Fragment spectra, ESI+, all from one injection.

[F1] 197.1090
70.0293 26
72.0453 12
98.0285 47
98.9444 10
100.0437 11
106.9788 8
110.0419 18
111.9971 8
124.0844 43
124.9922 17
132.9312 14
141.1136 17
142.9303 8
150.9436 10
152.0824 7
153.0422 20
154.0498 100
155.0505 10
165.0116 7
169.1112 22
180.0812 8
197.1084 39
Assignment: Unknown. Retention time: 19 s.

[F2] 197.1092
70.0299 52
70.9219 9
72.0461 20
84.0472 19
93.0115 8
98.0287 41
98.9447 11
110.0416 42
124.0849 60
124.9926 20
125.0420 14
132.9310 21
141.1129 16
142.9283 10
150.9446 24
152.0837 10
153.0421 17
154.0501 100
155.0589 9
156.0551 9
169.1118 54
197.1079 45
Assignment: No annotation. Retention time: 21 s.

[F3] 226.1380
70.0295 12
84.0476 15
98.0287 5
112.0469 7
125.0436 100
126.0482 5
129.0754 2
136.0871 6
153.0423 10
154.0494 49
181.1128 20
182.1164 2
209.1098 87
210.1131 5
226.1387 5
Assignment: Fragments with one fitting formula: 136.0871 C7H10N3+. Retention time: 21 s.

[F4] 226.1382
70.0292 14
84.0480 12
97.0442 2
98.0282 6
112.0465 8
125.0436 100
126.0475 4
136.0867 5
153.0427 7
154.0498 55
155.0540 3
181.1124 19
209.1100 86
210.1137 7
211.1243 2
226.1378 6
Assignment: Not annotated. Retention time: 22 s.

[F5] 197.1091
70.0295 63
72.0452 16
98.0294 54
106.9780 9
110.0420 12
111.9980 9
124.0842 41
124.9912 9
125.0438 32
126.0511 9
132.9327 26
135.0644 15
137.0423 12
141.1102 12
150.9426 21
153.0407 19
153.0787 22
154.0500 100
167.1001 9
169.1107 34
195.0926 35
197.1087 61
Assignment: No annotation. Retention time: 23 s.

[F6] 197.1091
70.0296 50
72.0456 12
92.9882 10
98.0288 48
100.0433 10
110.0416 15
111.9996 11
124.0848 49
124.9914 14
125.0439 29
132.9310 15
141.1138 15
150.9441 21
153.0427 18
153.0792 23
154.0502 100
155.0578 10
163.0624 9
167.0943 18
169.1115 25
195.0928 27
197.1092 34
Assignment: Unassigned. Retention time: 26 s.

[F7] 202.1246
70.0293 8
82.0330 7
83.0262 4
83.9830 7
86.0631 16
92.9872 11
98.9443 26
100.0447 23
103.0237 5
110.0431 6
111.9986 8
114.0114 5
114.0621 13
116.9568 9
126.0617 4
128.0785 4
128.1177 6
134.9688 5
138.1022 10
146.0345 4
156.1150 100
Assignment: Fragments with one fitting formula: 128.1177 C6H14N3+, 70.0293 C3H4NO+. Retention time: 35 s.

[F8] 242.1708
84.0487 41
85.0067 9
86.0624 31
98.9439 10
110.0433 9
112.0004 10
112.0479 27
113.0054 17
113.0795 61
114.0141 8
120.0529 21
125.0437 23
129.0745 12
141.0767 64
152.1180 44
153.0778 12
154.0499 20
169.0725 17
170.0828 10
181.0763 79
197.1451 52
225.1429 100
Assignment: Mass differences fit NH3 to 225.1429. Fragments with one fitting formula: 141.0767 C5H9N4O+. Retention time: 36 s.

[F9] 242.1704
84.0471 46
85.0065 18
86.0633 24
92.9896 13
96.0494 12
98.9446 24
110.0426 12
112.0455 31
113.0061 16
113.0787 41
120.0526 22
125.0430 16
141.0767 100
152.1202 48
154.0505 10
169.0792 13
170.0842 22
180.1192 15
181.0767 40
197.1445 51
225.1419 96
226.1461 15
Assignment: Fragments with one fitting formula: 141.0767 C5H9N4O+. Retention time: 37 s.

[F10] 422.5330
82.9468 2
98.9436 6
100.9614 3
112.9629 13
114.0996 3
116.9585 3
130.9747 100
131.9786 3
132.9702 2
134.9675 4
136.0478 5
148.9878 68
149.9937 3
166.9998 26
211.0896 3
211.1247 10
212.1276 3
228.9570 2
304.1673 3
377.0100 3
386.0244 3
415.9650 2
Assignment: Reads as inorganic or metal-containing ion. Retention time: 39 s.

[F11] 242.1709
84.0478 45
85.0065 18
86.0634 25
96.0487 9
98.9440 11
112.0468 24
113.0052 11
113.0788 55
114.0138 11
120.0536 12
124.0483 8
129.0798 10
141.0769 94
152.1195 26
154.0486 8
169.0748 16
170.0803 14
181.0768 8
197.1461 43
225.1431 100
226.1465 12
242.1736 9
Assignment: Mass differences fit NH3 to 225.1431. Fragments with one fitting formula: 141.0769 C5H9N4O+. Retention time: 39 s.

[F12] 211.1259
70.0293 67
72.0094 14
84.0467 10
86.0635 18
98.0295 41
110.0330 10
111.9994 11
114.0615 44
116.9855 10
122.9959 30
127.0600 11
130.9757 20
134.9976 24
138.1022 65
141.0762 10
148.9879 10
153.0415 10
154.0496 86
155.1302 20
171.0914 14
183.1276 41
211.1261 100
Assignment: No confident match or formula. Retention time: 40 s.

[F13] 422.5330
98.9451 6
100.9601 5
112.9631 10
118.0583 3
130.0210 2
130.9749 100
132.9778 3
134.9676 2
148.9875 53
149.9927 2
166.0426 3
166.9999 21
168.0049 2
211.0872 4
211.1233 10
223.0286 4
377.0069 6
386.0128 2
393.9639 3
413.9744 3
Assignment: Reads as inorganic or metal-containing ion. Retention time: 41 s.

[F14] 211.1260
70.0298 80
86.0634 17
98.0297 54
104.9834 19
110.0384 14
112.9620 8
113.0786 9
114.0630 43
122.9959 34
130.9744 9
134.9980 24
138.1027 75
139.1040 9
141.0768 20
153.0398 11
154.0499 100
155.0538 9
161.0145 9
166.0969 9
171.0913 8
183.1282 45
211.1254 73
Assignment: Not annotated. Retention time: 42 s.

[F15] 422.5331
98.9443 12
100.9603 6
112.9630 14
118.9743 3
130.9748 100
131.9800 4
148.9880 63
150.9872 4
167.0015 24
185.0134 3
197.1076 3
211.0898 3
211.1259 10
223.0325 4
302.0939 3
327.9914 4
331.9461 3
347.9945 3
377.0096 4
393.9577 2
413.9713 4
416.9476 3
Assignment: Reads as inorganic or metal-containing ion. Retention time: 42 s.

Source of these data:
Sample origin: Staphylococcus sp.
Mass spectrometer: impact HD
Study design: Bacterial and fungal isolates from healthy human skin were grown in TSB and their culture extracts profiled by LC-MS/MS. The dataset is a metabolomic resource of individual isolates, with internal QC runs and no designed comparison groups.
Sample metadata: setting: human skin isolate; medium: TSB; material: culture extract of skin isolate; extract: SPE HLB, 100% MeOH elution
Title: Human Skin Microbiome Isolates
Keywords: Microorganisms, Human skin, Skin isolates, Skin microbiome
